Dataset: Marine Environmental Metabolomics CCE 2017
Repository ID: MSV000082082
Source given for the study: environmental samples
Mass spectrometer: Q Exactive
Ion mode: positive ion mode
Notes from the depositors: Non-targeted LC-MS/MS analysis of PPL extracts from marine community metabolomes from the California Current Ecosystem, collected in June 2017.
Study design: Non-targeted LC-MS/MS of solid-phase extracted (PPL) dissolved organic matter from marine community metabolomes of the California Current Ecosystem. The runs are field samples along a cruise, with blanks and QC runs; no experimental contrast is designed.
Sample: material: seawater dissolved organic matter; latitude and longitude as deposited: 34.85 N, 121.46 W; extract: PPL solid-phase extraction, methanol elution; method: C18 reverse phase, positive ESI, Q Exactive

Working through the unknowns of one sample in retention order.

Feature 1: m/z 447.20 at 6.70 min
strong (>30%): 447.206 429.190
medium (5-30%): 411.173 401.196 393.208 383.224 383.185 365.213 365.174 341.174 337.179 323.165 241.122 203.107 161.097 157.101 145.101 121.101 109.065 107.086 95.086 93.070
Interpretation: Low-mass fragments fit 109.065 C7H9O+, 95.086 C7H11+, 93.070 C7H9+. No formula scored well. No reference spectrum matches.

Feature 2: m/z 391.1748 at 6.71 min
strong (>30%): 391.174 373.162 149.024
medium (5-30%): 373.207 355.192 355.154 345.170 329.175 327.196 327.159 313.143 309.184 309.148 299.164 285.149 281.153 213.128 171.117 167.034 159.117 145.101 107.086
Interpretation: Low-mass fragments fit 171.117 C13H15+, 159.117 C12H15+, 145.101 C11H13+. No formula scored well. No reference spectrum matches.

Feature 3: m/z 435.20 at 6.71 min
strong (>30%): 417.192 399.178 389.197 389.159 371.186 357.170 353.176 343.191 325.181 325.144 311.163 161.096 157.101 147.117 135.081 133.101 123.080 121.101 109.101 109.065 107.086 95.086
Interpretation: Low-mass fragments fit 133.101 C10H13+, 123.080 C8H11O+, 107.086 C8H11+. No formula scored well. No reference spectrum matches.

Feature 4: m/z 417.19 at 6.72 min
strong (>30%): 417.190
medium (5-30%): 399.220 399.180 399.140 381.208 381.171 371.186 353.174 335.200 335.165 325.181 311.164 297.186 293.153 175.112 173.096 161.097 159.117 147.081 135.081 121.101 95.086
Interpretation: Low-mass fragments fit 159.117 C12H15+, 121.101 C9H13+, 95.086 C7H11+. No formula scored well. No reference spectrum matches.

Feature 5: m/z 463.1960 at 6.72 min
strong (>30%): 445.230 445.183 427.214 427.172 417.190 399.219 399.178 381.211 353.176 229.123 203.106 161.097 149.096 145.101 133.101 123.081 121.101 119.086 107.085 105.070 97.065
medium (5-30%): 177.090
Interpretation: Low-mass fragments fit 123.081 C8H11O+, 121.101 C9H13+, 107.085 C8H11+. No formula scored well. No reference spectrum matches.

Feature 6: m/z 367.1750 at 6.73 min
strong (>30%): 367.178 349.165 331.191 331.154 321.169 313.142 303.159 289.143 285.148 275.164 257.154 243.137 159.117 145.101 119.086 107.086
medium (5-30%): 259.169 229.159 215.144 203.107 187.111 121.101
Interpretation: Low-mass fragments fit 159.117 C12H15+, 119.086 C9H11+, 107.086 C8H11+. No formula scored well. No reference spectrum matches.

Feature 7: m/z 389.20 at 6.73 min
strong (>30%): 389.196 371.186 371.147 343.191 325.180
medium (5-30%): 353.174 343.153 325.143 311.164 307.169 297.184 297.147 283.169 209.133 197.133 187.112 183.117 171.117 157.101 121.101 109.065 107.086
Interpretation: Reads as metal adduct ion. (p = 0.61)

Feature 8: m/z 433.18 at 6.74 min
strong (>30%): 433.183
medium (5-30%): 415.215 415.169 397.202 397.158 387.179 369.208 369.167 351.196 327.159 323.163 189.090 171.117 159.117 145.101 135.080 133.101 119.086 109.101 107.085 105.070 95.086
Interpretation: Low-mass fragments fit 159.117 C12H15+, 133.101 C10H13+, 119.086 C9H11+. No formula scored well. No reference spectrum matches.

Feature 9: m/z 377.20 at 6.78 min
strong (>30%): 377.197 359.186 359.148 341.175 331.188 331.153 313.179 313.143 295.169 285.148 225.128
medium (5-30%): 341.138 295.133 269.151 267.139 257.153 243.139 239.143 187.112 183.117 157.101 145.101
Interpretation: Probably not a sample metabolite as such: calcium adduct ion, CaC17H36NO3Cl+. (p = 0.52)

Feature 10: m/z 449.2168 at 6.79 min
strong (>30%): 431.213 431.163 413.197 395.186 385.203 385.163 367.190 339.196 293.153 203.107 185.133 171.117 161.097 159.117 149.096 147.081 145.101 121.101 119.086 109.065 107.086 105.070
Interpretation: Low-mass fragments fit 149.096 C10H13O+, 145.101 C11H13+, 107.086 C8H11+. No formula scored well. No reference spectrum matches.

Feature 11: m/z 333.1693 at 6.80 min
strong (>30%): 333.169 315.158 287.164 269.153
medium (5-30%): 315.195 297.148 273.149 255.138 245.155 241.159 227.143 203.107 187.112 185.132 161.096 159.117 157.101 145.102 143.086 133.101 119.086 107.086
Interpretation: Low-mass fragments fit 159.117 C12H15+, 157.101 C12H13+, 145.102 C11H13+. No formula scored well. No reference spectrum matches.

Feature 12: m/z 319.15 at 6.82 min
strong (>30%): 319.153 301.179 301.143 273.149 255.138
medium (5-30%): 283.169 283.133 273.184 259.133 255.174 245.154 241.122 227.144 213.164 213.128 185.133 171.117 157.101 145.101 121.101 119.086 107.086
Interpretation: Low-mass fragments fit 157.101 C12H13+, 119.086 C9H11+, 107.086 C8H11+. No formula scored well. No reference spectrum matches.

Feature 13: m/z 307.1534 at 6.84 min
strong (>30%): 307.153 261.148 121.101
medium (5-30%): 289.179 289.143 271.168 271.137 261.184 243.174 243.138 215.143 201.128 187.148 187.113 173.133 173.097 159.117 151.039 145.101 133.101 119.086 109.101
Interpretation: Low-mass fragments fit 159.117 C12H15+, 121.101 C9H13+, 109.101 C8H13+. No formula scored well. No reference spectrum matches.

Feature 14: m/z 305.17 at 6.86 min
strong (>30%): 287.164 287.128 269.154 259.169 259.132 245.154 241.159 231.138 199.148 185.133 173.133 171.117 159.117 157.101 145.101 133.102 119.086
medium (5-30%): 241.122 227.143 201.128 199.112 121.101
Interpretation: Probably not a sample metabolite as such: calcium adduct ion, CaC13H31NO2S+. (p = 0.53)

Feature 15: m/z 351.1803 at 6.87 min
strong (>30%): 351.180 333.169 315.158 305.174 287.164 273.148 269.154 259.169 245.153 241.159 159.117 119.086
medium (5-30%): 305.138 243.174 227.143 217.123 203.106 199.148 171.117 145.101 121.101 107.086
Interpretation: Low-mass fragments fit 171.117 C13H15+, 159.117 C12H15+, 119.086 C9H11+. No formula scored well. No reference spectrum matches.

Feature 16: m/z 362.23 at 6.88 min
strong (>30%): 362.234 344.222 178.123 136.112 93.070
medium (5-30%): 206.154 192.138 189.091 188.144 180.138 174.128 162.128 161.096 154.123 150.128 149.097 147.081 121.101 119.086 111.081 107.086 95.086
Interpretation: Low-mass fragments fit 162.128 C11H16N+, 136.112 C9H14N+, 93.070 C7H9+. No formula scored well. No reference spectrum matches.

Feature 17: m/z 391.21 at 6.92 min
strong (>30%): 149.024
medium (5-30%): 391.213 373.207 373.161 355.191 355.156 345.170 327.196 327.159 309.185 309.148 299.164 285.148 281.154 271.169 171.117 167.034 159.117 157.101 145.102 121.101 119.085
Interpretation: Low-mass fragments fit 171.117 C13H15+, 157.101 C12H13+, 119.085 C9H11+. No formula scored well. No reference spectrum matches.

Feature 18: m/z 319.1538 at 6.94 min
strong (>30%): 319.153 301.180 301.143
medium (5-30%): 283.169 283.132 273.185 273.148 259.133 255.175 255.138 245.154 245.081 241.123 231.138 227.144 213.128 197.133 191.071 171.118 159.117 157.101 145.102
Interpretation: Low-mass fragments fit 171.118 C13H15+, 159.117 C12H15+, 145.102 C11H13+. No formula scored well. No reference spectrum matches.

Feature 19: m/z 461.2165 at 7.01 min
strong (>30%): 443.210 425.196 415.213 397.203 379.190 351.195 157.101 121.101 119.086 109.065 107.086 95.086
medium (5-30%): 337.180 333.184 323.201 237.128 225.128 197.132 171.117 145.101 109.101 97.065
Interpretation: Low-mass fragments fit 157.101 C12H13+, 121.101 C9H13+, 119.086 C9H11+. No formula scored well. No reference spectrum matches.

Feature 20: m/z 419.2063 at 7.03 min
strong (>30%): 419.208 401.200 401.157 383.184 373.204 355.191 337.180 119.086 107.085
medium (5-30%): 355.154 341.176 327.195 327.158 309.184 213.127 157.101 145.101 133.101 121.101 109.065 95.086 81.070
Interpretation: Low-mass fragments fit 133.101 C10H13+, 119.086 C9H11+, 107.085 C8H11+. No formula scored well. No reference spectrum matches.

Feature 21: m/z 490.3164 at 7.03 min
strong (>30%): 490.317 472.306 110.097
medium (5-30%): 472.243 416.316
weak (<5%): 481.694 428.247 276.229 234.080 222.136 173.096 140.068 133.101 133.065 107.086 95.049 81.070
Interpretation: Low-mass fragments fit 110.097 C7H12N+, 107.086 C8H11+. No formula scored well. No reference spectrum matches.

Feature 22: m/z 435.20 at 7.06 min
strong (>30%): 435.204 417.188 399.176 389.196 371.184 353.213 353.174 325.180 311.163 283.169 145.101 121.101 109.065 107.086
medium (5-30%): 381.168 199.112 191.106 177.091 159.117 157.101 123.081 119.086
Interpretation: Low-mass fragments fit 145.101 C11H13+, 109.065 C7H9O+, 107.086 C8H11+. No formula scored well. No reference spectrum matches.
